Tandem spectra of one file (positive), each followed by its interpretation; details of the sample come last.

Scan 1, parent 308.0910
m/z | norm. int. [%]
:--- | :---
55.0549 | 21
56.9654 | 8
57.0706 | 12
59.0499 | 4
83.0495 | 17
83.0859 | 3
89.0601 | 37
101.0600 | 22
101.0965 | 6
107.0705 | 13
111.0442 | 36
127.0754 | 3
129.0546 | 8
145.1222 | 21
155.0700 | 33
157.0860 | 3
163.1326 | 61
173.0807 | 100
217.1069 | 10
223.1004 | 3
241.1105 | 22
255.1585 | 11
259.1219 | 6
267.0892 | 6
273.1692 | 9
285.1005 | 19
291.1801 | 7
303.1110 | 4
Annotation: Fragments with one fitting formula: 107.0705 C4H11O3+, 89.0601 C4H9O2+, 55.0549 C4H7+. Commonly read as 89.0601 (polyethylene glycol unit), though other structures fit. Candidate ion formulas, none certain: C10H18N3O6S+ (score 0.15, explains 74%). Observed at 4.9 min.

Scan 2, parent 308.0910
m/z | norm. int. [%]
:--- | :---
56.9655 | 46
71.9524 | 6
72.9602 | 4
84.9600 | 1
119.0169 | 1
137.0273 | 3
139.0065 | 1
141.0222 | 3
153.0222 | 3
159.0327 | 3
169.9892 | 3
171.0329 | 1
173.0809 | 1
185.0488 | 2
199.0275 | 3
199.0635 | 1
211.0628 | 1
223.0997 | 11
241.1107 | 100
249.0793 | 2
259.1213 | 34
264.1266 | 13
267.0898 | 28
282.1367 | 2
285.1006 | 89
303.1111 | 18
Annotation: Reads as metal adduct ion. Observed at 4.9 min.

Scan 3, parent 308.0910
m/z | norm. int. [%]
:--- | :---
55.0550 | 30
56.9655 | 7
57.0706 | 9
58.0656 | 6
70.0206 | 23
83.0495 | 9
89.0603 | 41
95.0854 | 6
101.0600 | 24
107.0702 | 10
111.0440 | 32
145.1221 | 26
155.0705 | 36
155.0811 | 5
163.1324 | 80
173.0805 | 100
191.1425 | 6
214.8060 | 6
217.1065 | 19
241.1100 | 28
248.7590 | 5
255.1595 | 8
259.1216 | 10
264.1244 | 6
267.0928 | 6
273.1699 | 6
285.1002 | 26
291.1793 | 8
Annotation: Fragments with one fitting formula: 107.0702 C4H11O3+, 89.0603 C4H9O2+, 55.0550 C4H7+. Commonly read as 89.0603 (polyethylene glycol unit), though other structures fit. Observed at 5.0 min.

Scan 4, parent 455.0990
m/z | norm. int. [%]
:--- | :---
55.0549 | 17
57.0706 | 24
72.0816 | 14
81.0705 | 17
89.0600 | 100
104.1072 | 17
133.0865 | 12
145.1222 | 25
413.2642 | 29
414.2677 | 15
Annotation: Fragments with one fitting formula: 89.0600 C4H9O2+, 57.0706 C4H9+, 55.0549 C4H7+. Commonly read as 89.0600 (polyethylene glycol unit), though other structures fit. Observed at 5.0 min.

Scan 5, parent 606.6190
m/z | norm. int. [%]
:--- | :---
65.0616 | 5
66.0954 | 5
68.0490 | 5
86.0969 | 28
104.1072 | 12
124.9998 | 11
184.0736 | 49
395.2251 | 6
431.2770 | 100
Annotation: Fragments with one fitting formula: 104.1072 C5H14NO+, 86.0969 C5H12N+. Observed at 5.0 min.

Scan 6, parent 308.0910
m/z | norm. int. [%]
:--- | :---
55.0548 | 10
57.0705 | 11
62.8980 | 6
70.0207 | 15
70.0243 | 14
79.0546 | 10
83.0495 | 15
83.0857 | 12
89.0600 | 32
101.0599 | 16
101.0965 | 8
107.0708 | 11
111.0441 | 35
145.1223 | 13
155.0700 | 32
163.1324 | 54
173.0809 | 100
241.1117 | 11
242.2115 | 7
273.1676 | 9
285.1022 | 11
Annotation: Fragments with one fitting formula: 89.0600 C4H9O2+, 83.0857 C6H11+, 57.0705 C4H9+. Commonly read as 89.0600 (polyethylene glycol unit), though other structures fit. Candidate ion formulas, none certain: C10H18N3O6S+ (score 0.10, explains 77%). Observed at 5.0 min.

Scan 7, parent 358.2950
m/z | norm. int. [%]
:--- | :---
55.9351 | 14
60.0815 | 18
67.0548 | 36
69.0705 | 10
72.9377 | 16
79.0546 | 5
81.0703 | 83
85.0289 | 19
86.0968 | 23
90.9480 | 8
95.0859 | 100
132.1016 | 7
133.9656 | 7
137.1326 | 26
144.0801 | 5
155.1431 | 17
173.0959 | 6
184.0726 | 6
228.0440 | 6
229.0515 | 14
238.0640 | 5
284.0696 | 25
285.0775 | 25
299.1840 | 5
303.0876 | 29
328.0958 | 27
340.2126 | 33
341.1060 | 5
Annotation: Fragment formulas: 137.1326 C10H17+, 95.0859 C7H11+, 81.0703 C6H9+, 67.0548 C5H7+. Best ion formula, uncertain: C20H40NO4+. Observed at 4.8 min.

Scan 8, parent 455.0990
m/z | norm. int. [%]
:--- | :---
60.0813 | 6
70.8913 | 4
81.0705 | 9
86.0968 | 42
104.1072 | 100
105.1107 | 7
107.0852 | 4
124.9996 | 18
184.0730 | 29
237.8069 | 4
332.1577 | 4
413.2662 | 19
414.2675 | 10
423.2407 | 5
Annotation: Fragments with one fitting formula: 104.1072 C5H14NO+, 86.0968 C5H12N+, 81.0705 C6H9+. Commonly read as 104.1072 (choline), though other structures fit. Observed at 4.8 min.

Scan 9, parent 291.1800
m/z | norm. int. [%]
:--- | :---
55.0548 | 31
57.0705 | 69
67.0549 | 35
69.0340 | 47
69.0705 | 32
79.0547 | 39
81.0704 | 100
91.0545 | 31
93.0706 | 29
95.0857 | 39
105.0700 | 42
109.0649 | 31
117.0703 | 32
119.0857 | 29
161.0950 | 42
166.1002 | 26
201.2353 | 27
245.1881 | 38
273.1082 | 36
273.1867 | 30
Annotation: Likely formula C14H26O6 ([M+H]+, ion C14H27O6+). This scan alone may not settle the call. Observed at 4.9 min.
Possible structures for C14H26O6 [M+H]+ (probability): 6-[2-(2-butoxyethoxy)ethoxy]-6-oxohexanoic acid, CCCCOCCOCCOC(=O)CCCCC(=O)O (0.42) | something else (0.58)

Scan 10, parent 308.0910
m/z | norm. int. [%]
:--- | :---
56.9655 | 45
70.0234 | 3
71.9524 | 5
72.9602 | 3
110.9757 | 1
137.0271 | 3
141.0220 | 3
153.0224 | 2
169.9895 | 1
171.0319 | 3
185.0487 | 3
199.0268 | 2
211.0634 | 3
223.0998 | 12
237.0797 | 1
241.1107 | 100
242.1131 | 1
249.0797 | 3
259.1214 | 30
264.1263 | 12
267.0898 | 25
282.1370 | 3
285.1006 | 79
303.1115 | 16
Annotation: Reads as metal adduct ion. Observed at 4.9 min.

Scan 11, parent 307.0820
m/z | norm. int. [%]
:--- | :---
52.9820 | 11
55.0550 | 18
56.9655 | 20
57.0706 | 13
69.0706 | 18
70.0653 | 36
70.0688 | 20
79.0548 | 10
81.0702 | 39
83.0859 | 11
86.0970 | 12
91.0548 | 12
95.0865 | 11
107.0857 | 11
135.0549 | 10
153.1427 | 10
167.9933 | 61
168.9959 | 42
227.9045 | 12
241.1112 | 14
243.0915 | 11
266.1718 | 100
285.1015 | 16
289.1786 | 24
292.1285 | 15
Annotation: Best ion formula, uncertain: C16H11N4O3+. The call may need more than this one scan. Observed at 4.9 min.

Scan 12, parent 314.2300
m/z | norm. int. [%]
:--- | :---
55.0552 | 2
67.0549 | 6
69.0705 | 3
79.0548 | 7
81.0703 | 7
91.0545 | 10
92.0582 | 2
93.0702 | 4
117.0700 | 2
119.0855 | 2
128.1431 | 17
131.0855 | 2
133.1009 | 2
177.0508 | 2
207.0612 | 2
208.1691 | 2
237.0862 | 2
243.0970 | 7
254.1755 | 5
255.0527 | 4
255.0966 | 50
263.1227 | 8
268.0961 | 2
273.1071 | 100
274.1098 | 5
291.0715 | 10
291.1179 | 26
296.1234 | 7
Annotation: Best ion formula, uncertain: C17H32NO4+. This scan alone may not settle the call. Much of the strong signal is not assigned to this ion. Observed at 4.9 min.

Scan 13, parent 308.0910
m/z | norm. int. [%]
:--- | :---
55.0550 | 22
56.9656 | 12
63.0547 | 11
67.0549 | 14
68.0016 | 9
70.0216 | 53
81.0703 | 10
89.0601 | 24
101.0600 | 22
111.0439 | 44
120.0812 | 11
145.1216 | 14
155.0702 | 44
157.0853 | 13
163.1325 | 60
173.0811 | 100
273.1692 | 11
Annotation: Fragments with one fitting formula: 89.0601 C4H9O2+, 67.0549 C5H7+, 55.0550 C4H7+. Commonly read as 89.0601 (polyethylene glycol unit), though other structures fit. Observed at 5.0 min.

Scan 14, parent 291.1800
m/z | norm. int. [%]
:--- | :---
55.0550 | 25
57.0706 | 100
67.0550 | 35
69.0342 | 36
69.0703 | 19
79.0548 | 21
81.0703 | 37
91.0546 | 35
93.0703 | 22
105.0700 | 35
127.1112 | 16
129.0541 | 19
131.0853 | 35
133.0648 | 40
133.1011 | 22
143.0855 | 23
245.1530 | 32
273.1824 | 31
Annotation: Fragments: 133.0648 C9H9O+, 91.0546 C7H7+, 81.0703 C6H9+, 69.0342 C4H5O+, 67.0550 C5H7+, 57.0706 C4H9+. Likely formula C14H26O6 ([M+H]+, ion C14H27O6+). Observed at 4.8 min.

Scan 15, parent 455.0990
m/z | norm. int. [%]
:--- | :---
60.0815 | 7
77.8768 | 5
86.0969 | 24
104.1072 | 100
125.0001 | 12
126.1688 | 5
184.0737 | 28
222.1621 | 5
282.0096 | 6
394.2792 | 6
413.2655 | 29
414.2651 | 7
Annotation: Fragments with one fitting formula: 104.1072 C5H14NO+, 86.0969 C5H12N+, 60.0815 C3H10N+. Commonly read as 104.1072 (choline), though other structures fit. Observed at 4.8 min.

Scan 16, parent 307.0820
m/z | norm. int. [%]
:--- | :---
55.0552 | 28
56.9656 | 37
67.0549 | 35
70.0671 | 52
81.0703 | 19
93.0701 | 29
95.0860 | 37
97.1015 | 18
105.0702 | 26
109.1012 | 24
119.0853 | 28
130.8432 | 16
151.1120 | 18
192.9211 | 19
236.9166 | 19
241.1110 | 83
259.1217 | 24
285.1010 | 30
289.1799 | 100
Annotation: Fragments with one fitting formula: 95.0860 C7H11+, 93.0701 C7H9+, 67.0549 C5H7+. Observed at 4.9 min.

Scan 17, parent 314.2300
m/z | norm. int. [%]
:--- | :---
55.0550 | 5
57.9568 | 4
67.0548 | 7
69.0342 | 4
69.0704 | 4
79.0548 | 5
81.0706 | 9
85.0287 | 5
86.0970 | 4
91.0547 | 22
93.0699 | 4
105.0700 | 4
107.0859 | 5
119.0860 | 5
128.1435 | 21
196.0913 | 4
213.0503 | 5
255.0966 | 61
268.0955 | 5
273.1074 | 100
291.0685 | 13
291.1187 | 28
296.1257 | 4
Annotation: Best ion formula, uncertain: C17H32NO4+. This scan alone may not settle the call. Observed at 4.9 min.

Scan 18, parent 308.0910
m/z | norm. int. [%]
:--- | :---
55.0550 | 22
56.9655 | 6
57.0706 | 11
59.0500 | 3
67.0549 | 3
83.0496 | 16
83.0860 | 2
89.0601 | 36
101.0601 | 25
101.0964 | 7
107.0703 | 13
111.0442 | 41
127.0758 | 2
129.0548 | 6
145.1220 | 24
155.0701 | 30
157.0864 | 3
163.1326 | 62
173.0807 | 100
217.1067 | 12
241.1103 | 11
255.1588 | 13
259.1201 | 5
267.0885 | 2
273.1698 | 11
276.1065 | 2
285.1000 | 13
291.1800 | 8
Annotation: Fragments with one fitting formula: 107.0703 C4H11O3+, 89.0601 C4H9O2+, 55.0550 C4H7+. Commonly read as 89.0601 (polyethylene glycol unit), though other structures fit. Candidate ion formulas, none certain: C10H18N3O6S+ (score 0.14, explains 79%). Observed at 5.0 min.

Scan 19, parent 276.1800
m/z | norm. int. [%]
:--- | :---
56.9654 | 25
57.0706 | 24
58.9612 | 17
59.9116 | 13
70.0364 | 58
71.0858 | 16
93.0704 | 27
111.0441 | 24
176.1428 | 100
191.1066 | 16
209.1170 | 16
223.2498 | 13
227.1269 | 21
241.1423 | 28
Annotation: Mass differences fit H2O + NH3 to 241.1423. Best ion formula, uncertain: C13H26NO5+. This scan alone may not settle the call. Observed at 4.8 min.

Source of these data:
MS platform: Q Exactive
Study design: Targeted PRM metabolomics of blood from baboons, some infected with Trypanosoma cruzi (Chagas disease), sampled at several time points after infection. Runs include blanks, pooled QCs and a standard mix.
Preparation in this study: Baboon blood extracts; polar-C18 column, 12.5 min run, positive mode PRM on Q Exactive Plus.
This injection: run type: pooled QC; method: polar-C18, positive PRM, Q Exactive Plus
Project: Massive UTEP BB Pos PRM 04192019
